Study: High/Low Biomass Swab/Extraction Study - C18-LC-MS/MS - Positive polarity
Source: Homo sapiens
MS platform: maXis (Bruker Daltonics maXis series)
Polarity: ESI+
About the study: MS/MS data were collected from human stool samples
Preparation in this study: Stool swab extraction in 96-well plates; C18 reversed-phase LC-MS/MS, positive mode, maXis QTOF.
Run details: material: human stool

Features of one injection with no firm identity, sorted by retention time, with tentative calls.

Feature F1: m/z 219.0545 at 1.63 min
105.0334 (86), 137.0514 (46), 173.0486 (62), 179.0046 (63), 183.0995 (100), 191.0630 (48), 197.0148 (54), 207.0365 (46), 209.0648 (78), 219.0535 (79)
Mass differences fit CH2O2 to 173.0486. No formula scored well. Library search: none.

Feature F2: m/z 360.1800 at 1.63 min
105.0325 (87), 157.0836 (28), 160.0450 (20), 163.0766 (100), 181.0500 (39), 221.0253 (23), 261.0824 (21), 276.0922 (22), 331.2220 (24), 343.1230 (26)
Ion formula probably C20H26NO5+. A better scan would help confirm this. Some main peaks are unassigned, so the spectrum may be mixed.

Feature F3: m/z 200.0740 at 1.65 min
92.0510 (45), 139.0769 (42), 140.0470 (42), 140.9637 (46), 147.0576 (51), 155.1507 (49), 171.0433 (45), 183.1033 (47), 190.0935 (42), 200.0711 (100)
Ion formula probably C9H14NO2S+. A better scan would help confirm this. Some main peaks are unassigned, so the spectrum may be mixed.

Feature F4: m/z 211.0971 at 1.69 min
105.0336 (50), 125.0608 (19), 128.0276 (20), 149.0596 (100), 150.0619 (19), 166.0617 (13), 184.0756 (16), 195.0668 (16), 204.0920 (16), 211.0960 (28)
Peaks explained: 149.0596 C9H9O2+, 105.0336 C7H5O+. Likely formula C11H14O4 ([M+H]+, ion C11H15O4+).

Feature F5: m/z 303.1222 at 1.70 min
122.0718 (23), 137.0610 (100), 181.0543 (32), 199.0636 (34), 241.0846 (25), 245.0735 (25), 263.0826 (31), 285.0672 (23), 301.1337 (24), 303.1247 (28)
Ion formula probably C17H19O5+. A better scan would help confirm this. Some main peaks are unassigned, so the spectrum may be mixed.

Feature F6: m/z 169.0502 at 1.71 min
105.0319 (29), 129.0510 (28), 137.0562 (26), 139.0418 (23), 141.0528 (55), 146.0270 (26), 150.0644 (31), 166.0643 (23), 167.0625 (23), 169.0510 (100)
Ion formula probably C8H9O4+. A better scan would help confirm this. Some main peaks are unassigned, so the spectrum may be mixed.

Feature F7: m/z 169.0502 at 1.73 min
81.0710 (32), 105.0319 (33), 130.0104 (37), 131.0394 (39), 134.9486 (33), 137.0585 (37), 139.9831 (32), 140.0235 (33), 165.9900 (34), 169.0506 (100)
Ion formula probably C8H9O4+. A better scan would help confirm this. Some main peaks are unassigned, so the spectrum may be mixed.

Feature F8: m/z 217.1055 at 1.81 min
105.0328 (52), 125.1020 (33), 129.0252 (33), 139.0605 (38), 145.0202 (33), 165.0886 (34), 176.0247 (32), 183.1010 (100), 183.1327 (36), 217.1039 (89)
No formula scored well. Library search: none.

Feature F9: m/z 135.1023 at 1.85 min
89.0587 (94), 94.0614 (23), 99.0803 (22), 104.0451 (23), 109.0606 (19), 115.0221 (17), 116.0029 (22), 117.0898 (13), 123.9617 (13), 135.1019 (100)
Mass differences fit 2 H2O to 99.0803. Assigned ions: 117.0898 C6H13O2+, 99.0803 C6H11O+, 89.0587 C4H9O2+. Likely formula C6H14O3 ([M+H]+, ion C6H15O3+). Estimated probability 0.71.
Possible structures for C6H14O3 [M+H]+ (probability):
2-(2-Ethoxyethoxy)ethanol, CCOCCOCCO, p=0.29
other, p=0.71

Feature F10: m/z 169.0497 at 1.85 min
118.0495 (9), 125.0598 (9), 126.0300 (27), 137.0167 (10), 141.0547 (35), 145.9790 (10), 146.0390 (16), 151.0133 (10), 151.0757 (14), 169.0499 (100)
Mass differences fit CO to 141.0547, CO2 to 125.0598. Fragments: 141.0547 C7H9O3+, 125.0598 C7H9O2+. Ion formula probably C8H9O4+.

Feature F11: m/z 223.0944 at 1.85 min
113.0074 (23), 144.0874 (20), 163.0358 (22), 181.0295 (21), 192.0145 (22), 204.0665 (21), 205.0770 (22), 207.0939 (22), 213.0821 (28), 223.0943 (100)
Ion formula probably C10H16NaO4+. This ion alone may not settle the call. Some main peaks are unassigned, so the spectrum may be mixed.

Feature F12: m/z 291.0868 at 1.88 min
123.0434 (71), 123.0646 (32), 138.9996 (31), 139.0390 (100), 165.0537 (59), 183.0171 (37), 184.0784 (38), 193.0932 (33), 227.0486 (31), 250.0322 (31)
Peaks explained: 165.0537 C9H9O3+, 139.0390 C7H7O3+, 123.0434 C7H7O2+. Ion formula probably C15H15O6+. Some main peaks are unassigned, so the spectrum may be mixed.

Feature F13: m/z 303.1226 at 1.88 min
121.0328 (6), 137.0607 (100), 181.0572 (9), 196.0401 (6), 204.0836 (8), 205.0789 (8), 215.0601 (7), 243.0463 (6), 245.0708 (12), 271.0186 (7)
Ion formula probably C17H19O5+. A better scan would help confirm this. Estimated probability 0.78.

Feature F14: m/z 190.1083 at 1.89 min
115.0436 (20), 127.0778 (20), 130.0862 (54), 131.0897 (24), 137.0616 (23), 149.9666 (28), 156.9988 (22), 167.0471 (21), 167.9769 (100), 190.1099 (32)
Mass differences fit C2H4O2 to 130.0862. Ion formula probably C8H16NO4+. A better scan would help confirm this. Some main peaks are unassigned, so the spectrum may be mixed.

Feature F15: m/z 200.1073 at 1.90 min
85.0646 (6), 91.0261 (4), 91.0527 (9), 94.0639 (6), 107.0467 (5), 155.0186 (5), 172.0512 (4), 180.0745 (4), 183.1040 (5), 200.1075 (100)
Fragment formulas: 94.0639 C6H8N+, 85.0646 C5H9O+. Ion formula probably C13H14NO+.
